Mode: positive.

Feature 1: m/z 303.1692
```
81.071:6.1 (C6H9+)
95.086:8.8 (C7H11+)
107.049:22.1 (C7H7O+)
109.103:5.6
124.076:30.8 (C7H10NO+)
137.060:21.5 (C8H9O2+)
145.101:6.6 (C11H13+)
147.117:8.0 (C11H15+)
164.071:16.0 (C9H10NO2+)
167.037:6.2
180.102:100.0 (C10H14NO2+)
181.106:10.2
182.082:6.6 (C9H12NO3+)
257.128:8.9 (C15H17N2O2+ (C2H6O lost))
285.189:5.9
287.204:5.9
301.159:7.9
303.169:5.6 (C17H23N2O3+ precursor)
```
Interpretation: Best ion formula, uncertain: C17H23N2O3+. RT 3.6 min.

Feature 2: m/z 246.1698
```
69.071:3.9
81.070:6.3 (C6H9+)
93.071:3.9
95.086:4.5 (C7H11+)
97.066:4.3 (C6H9O+)
105.070:5.9 (C8H9+)
119.086:5.2 (C9H11+)
123.117:6.0 (C9H15+)
124.087:41.0
135.117:8.0 (C10H15+)
147.117:29.0 (C11H15+ (CH9NO4 lost))
148.122:4.0
153.128:6.1 (C10H17O+ (C2H7NO3 lost))
165.127:18.5 (C11H17O+ (CH7NO3 lost))
175.114:5.2
229.143:100.0 (C12H21O4+ (NH3 lost))
230.147:15.7
231.145:9.4
```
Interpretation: A weak lead: FA 12:2;O2, C12H20O4, [M+NH4]+. RT 3.6 min.

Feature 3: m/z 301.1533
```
81.070:5.5 (C6H9+)
95.086:7.1 (C7H11+)
107.087:4.8
109.101:5.2 (C8H13+)
121.101:7.2 (C9H13+)
124.076:17.8 (C7H10NO+)
133.101:7.1 (C10H13+)
137.062:11.3
145.102:4.5 (C11H13+)
147.117:10.8 (C11H15+)
180.102:80.1 (C10H14NO2+)
240.197:8.3
255.178:4.5
255.210:13.7
257.130:4.4 (C15H17N2O2+ (C2H4O lost))
259.144:5.4 (C15H19N2O2+ (C2H2O lost))
273.159:20.1 (C16H21N2O2+ (CO lost))
301.154:100.0 (C17H21N2O3+ precursor)
```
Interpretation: Ion formula C17H21N2O3+; adduct and structure open. This scan alone may not settle the call. RT 3.6 min.

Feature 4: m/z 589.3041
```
299.138:30.8 (C17H19N2O3+)
301.154:9.1 (C17H21N2O3+)
333.183:17.0
343.165:29.2 (C19H23N2O4+)
346.191:42.4 (C22H24N3O+)
347.195:11.7
348.207:42.2 (C22H26N3O+)
349.211:10.6
392.196:13.7 (C23H26N3O3+)
405.205:10.3
406.212:26.7 (C24H28N3O3+)
407.216:9.2
421.236:16.5
464.219:100.0 (C26H30N3O5+)
465.224:79.3 (C28H33O6+)
466.233:64.2 (C26H32N3O5+)
467.239:8.7
589.302:33.2 (C33H41N4O6+ precursor)
```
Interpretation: Ion C33H41N4O6+, likely [M+H]+ of C33H40N4O6; structure open. Likely class: Tetrapyrroles and derivatives. RT 3.7 min.
Structure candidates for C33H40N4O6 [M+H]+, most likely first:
- CC=C1C(=CC2=NC(=Cc3[nH]c(CC4NC(=O)C(CC)=C4C)c(C)c3CCC(=O)O)C(CCC(=O)O)=C2C)NC(=O)C1C (in silico) 13%
- not listed 87%

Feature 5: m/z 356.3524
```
55.055:1.3 (C4H7+)
58.066:0.9 (C3H8N+)
69.071:1.0 (C5H9+)
81.070:1.6 (C6H9+)
83.086:1.2 (C6H11+)
93.070:0.8 (C7H9+)
95.086:1.3 (C7H11+)
105.070:0.7 (C8H9+)
107.086:0.9 (C8H11+)
109.103:0.8
121.101:0.7 (C9H13+)
145.101:1.0
147.117:0.8 (C11H15+)
159.117:1.1
184.206:1.3 (C12H26N+)
200.201:4.2 (C12H26NO+)
202.217:2.9 (C12H28NO+)
356.352:100.0 (C22H46NO2+ precursor)
```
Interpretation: Best ion formula, uncertain: C22H46NO2+. RT 3.7 min.

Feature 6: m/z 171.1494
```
55.055:6.8 (C4H7+)
67.055:2.3
69.071:3.4 (C5H9+)
72.045:57.8 (C3H6NO+ (C6H13N lost))
81.071:3.5 (C6H9+ (C3H10N2O lost))
83.086:14.8 (C6H11+ (C3H8N2O lost))
89.071:84.3 (C3H9N2O+ (C6H10 lost))
90.075:2.4
107.087:4.0
109.103:4.4
111.082:5.9
122.019:9.6
126.093:2.3
130.968:5.1
132.005:3.8
148.977:10.9
150.014:21.1
171.149:100.0 (C9H19N2O+ precursor)
```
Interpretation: [M+H]+ of C9H18N2O; best candidate, uncertain: 3-Cyclohexyl-1,1-dimethylurea, CN(C)C(=O)NC1CCCCC1. RT 3.6 min.
Structure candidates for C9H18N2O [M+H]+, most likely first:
- 3-Cyclohexyl-1,1-dimethylurea, CN(C)C(=O)NC1CCCCC1 62%
- not listed 38%

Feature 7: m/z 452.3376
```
81.070:22.9 (C6H9+)
95.086:32.2 (C7H11+)
105.070:26.8 (C8H9+)
107.087:45.2
109.103:23.2
119.086:32.9 (C9H11+)
121.103:23.6
133.103:45.5
145.101:30.2 (C11H13+)
147.117:31.6 (C11H15+)
159.119:42.2
161.133:26.9 (C12H17+)
213.164:36.1 (C16H21+)
247.170:25.2 (C16H23O2+)
261.185:28.5 (C17H25O2+)
355.263:100.0 (C24H35O2+ (C2H11NO3 lost))
356.268:24.4
373.275:25.5 (C24H37O3+ (C2H9NO2 lost))
```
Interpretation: Best ion formula, uncertain: C26H46NO5+. Likely class: Steroids and steroid derivatives. RT 3.7 min.

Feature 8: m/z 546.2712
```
76.040:34.4 (C2H6NO2+)
86.096:16.7 (C5H12N+)
107.085:16.7 (C8H11+)
126.022:16.2 (C2H8NO3S+)
158.081:19.9 (C7H12NO3+)
159.118:13.3 (C12H15+)
199.152:16.4 (C12H23S+)
209.133:27.6 (C16H17+)
213.167:16.8 (C13H25S+)
227.143:22.4 (C16H19O+)
319.242:46.6 (C24H31+)
320.246:12.2
337.252:75.4 (C24H33O+)
338.256:19.4
412.285:100.0 (C23H40O6+•)
413.289:30.2
430.295:25.7
462.268:23.9
```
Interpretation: Tentatively CC(CCC(=O)NCC(=O)O)C1CCC2C3C(O)CC4CC(OS(=O)(=O)O)CCC4(C)C3CC(O)C12C or a related isomer (C26H43NO9S, [M+H]+). Likely class: Steroids and steroid derivatives. RT 3.5 min.
Structure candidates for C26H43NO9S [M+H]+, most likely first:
- CC(CCC(=O)NCC(=O)O)C1CCC2C3C(O)CC4CC(OS(=O)(=O)O)CCC4(C)C3CC(O)C12C 20%
- CC(CCC(=O)NCC(=O)O)C1CCC2C3C(OS(=O)(=O)O)CC4CC(O)CCC4(C)C3CC(O)C12C 6%
- not listed 74%

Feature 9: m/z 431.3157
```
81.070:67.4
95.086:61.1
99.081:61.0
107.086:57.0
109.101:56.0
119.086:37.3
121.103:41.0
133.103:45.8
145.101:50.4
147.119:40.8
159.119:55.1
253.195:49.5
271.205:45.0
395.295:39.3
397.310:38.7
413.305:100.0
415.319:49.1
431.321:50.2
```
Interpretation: Neutral losses: H2O to 413.305, 2 H2O to 395.295. Small ions: 145.101 C11H13+, 119.086 C9H11+, 109.101 C8H13+, 107.086 C8H11+, 95.086 C7H11+, 81.070 C6H9+. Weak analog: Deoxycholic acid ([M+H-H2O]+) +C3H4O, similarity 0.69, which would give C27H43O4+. RT 3.7 min.

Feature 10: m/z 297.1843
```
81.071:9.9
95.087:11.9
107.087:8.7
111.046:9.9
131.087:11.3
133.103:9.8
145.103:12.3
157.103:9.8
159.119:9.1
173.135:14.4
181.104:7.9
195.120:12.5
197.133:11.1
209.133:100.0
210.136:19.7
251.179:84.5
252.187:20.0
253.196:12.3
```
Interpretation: Neutral losses: CO2 to 253.196, CH2O2 to 251.179. Tentative formulas, best first: C20H25O2+, score 0.87. Assuming C20H25O2+: main product ions: 253.196 C19H25+, 251.179 C19H23+, 209.133 C16H17+, 197.133 C15H17+, 95.087 C7H11+, 81.071 C6H9+. RT 3.6 min.

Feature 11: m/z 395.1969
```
120.081:6.8 (C8H10N+)
124.076:15.6 (C7H10NO+)
198.092:4.4 (C13H12NO+)
212.107:5.7 (C14H14NO+)
226.123:9.0 (C15H16NO+)
227.127:2.0
254.117:2.8
270.112:4.7 (C16H16NO3+)
271.120:100.0 (C16H17NO3+•)
272.127:74.2 (C16H18NO3+)
273.131:12.1
395.197:39.7 (C23H27N2O4+ precursor)
```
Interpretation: Best ion formula, uncertain: C23H27N2O4+. RT 3.7 min.

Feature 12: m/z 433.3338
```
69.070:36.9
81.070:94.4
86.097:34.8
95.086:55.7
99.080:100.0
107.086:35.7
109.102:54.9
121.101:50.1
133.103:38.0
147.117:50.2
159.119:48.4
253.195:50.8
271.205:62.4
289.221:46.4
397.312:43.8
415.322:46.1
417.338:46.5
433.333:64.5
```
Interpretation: Neutral losses: H2O to 415.322, 2 H2O to 397.312. Small ions: 147.117 C11H15+, 121.101 C9H13+, 109.102 C8H13+, 107.086 C8H11+, 95.086 C7H11+, 86.097 C5H12N+, 81.070 C6H9+, 69.070 C5H9+. RT 3.6 min.

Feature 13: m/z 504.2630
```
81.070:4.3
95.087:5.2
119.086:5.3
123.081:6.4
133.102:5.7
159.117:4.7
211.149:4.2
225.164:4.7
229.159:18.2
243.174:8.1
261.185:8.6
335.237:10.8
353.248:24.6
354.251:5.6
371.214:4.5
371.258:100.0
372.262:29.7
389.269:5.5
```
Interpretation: Ion formula C24H42NO8S+; adduct and structure open. RT 3.6 min.

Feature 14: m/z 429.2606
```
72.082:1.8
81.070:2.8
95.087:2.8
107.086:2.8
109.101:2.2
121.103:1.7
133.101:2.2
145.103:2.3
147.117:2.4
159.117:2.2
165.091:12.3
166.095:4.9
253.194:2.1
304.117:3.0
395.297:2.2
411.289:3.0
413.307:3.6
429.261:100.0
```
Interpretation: Best ion formula, uncertain: C24H38NaO5+. This scan alone may not settle the call. RT 3.7 min.

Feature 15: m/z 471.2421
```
81.070:17.8 (C6H9+)
95.087:19.1 (C7H11+)
105.070:16.2 (C8H9+)
107.086:22.5 (C8H11+)
119.086:16.8 (C9H11+)
121.101:16.3 (C9H13+)
133.102:22.3 (C10H13+)
145.101:18.9 (C11H13+)
147.117:25.3 (C11H15+)
159.117:30.4 (C12H15+)
161.133:20.5 (C12H17+)
213.164:16.2 (C16H21+)
301.154:83.9
302.158:40.0
337.252:26.1
355.263:100.0
356.267:25.1
373.275:15.5 (C24H37O3+ (H2O4S lost))
```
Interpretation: Best ion formula, uncertain: C24H39O7S+. Likely class: Steroids and steroid derivatives. RT 3.7 min.

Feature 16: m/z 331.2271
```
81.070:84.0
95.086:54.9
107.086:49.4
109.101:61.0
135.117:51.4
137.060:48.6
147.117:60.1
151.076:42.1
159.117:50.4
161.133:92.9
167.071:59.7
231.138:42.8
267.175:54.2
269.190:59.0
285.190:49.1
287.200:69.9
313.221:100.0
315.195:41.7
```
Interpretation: Small ions: 161.133 C12H17+, 159.117 C12H15+, 147.117 C11H15+, 135.117 C10H15+, 109.101 C8H13+, 107.086 C8H11+, 95.086 C7H11+, 81.070 C6H9+. RT 3.6 min.

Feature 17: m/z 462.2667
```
107.086:15.1 (C8H11+)
126.022:100.0 (C2H8NO3S+)
133.103:12.4
145.101:12.1 (C11H13+)
157.101:11.9 (C12H13+)
159.117:22.7 (C12H15+)
185.133:14.1 (C14H17+)
199.148:21.9 (C15H19+)
208.064:22.0 (C7H14NO4S+)
209.133:39.2 (C16H17+)
213.164:17.3 (C16H21+)
227.143:34.8 (C16H19O+)
227.183:12.3 (C14H27S+)
319.242:39.7 (C24H31+)
320.251:11.7 (C24H32+•)
337.252:72.4 (C24H33O+)
338.255:21.1
462.267:56.6 (C26H40NO4S+ precursor)
```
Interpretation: Best ion formula, uncertain: C26H40NO4S+. RT 3.6 min.

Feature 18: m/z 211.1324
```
67.055:19.1 (C5H7+)
69.070:12.8 (C5H9+)
81.070:57.7 (C6H9+)
91.054:26.2 (C7H7+)
93.070:10.4 (C7H9+)
97.065:14.3 (C6H9O+)
105.070:34.3 (C8H9+)
107.086:12.7 (C8H11+)
109.065:9.1 (C7H9O+)
119.086:36.0 (C9H11+ (C3H8O3 lost))
121.101:23.1 (C9H13+ (C3H6O3 lost))
123.117:31.9 (C9H15+ (C3H4O3 lost))
133.103:12.0
147.117:100.0 (C11H15+ (CH2O2 + H2O lost))
148.120:13.8
157.101:29.0 (C12H13+ (3 H2O lost))
165.127:21.2 (C11H17O+ (CH2O2 lost))
175.112:24.5 (C12H15O+ (2 H2O lost))
```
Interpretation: A weak lead: FA 12:2;O2, C12H20O4, [M+H-H2O]+. RT 3.6 min.

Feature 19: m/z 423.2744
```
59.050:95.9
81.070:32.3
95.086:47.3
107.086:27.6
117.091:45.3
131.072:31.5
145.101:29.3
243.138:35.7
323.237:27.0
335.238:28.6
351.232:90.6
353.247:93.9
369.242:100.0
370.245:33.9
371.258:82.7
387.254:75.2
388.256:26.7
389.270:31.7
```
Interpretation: Best ion formula, uncertain: C24H39O6+. RT 3.6 min.

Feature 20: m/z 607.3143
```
70.066:3.8
86.097:7.2 (C5H12N+)
124.076:8.2 (C7H10NO+)
126.024:4.0
180.080:3.6
180.102:100.0 (C10H14NO2+)
181.106:9.7
287.143:3.9
301.154:50.1 (C17H21N2O3+)
302.157:11.2
303.170:45.1 (C17H23N2O3+)
304.172:7.0
315.133:5.0 (C17H19N2O4+)
317.149:60.0 (C17H21N2O4+)
318.153:9.4
319.165:6.0 (C17H23N2O4+)
359.161:6.1 (C19H23N2O5+)
482.229:4.7 (C26H32N3O6+)
```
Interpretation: Ion C33H43N4O7+, likely [M+H]+ of C33H42N4O7; structure open. Likely class: Tetrapyrroles and derivatives. RT 3.5 min.

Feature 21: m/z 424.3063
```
59.050:11.1 (C3H7O+)
107.086:10.6 (C8H11+)
145.101:10.6 (C11H13+)
199.148:12.4 (C15H19+)
213.164:21.2 (C16H21+)
227.143:11.8 (C16H19O+)
231.174:13.6 (C16H23O+)
245.153:11.9
259.169:10.2
325.252:26.8 (C23H33O+ (CH9NO4 lost))
335.237:16.2 (C24H31O+ (H11NO4 lost))
353.248:82.4 (C24H33O2+ (H9NO3 lost))
354.251:23.5
371.258:100.0 (C24H35O3+ (2 H2O + NH3 lost))
372.261:29.5
389.269:61.1 (C24H37O4+ (H2O + NH3 lost))
390.272:16.8
407.280:15.6 (C24H39O5+ (NH3 lost))
```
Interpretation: Likely 3-alpha-7-beta-12-keto, CC(CCC(=O)O)C1CCC2C3C(O)CC4CC(O)CCC4(C)C3CC(=O)C12C or a close isomer (C24H38O5, [M+NH4]+). Likely class: Steroids and steroid derivatives. RT 3.7 min.
Structure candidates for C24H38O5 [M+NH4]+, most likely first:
- 3-alpha-7-beta-12-keto, CC(CCC(=O)O)C1CCC2C3C(O)CC4CC(O)CCC4(C)C3CC(=O)C12C 47%
- CC(CCC(=O)O)C1CCC2C3C(=O)C(O)C4CC(O)CCC4(C)C3CCC12C 5%
- 3alpha,12beta-Dihydroxy-11-oxo-5beta-cholan-24-oic Acid, CC(CCC(=O)O)C1CCC2C3CCC4CC(O)CCC4(C)C3C(=O)C(O)C12C 4%
- CC(CCC(=O)O)C1CCC2C3OC(=O)CC4CC(O)CCC4(C)C3CCC12C 3%
- CC(CCC(=O)O)C1CC(=O)C2C3CCC4CC(O)CCC4(C)C3CC(O)C12C 3%
- not listed 38%

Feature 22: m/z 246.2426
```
57.070:2.3 (C4H9+)
70.065:2.9
71.086:0.9 (C5H11+)
85.102:0.9 (C6H13+)
88.076:7.5
102.092:2.4
106.086:5.9
124.087:12.4
228.232:5.4 (C14H30NO+ (H2O lost))
229.235:1.4
246.243:100.0 (C14H32NO2+ precursor)
```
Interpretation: Ion formula C14H32NO2+; adduct and structure open. Likely class: Fatty Acyls. RT 3.7 min.

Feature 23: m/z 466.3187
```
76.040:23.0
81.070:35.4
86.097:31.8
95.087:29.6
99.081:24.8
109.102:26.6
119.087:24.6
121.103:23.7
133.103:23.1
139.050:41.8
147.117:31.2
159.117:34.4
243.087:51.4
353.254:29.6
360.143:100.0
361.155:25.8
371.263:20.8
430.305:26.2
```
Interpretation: Ion formula C26H44NO6+; adduct and structure open. This scan alone may not settle the call. RT 3.6 min.

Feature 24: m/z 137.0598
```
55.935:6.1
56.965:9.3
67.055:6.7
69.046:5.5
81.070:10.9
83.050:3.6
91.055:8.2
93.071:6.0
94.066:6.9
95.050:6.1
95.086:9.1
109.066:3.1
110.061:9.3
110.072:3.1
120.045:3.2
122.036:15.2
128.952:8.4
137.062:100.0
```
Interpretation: Neutral losses: CO to 109.066, C2H2O to 95.050, CO2 to 93.071, CH2O2 to 91.055. Small ions: 109.066 C7H9O+, 95.050 C6H7O+, 93.071 C7H9+, 91.055 C7H7+, 83.050 C5H7O+, 81.070 C6H9+, 69.046 C3H5N2+, 67.055 C5H7+. RT 3.5 min.

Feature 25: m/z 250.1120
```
69.070:14.2 (C5H9+)
134.046:3.4
165.023:2.2
182.050:100.0 (C6H8N5S+ (C5H8 lost))
183.053:7.6
184.045:2.5
194.050:15.1 (C7H8N5S+ (C4H8 lost))
204.138:8.9
232.133:3.0
250.112:54.4 (C11H16N5S+ precursor)
```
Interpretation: [M+H]+ of C11H15N5S; best candidate, uncertain: N-(3-methylbut-2-enyl)-2-methylsulfanyl-7H-purin-6-amine, CSc1nc(NCC=C(C)C)c2[nH]cnc2n1. Likely class: Imidazopyrimidines. RT 3.7 min.
Structure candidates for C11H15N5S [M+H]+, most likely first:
- N-(3-methylbut-2-enyl)-2-methylsulfanyl-7H-purin-6-amine, CSc1nc(NCC=C(C)C)c2[nH]cnc2n1 69%
- not listed 31%

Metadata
Organism: Mus musculus
Mass spectrometer: Q-Exactive
Study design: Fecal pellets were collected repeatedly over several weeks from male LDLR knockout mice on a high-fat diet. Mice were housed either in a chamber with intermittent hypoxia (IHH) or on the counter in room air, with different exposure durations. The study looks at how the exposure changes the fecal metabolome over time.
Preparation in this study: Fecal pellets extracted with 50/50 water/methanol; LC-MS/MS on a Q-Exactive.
Setting: On counter
Dose: 8 weeks
Medium: high-fat diet
Latitude and longitude as deposited: 32.84 N, 117.26 W
Cage: 4
Genotype: LDLR knockout
Time: collection 16
Material: feces
Treatment: room air control
Extract: 50/50 water/methanol
Study: Mouse Fecal Metabolites
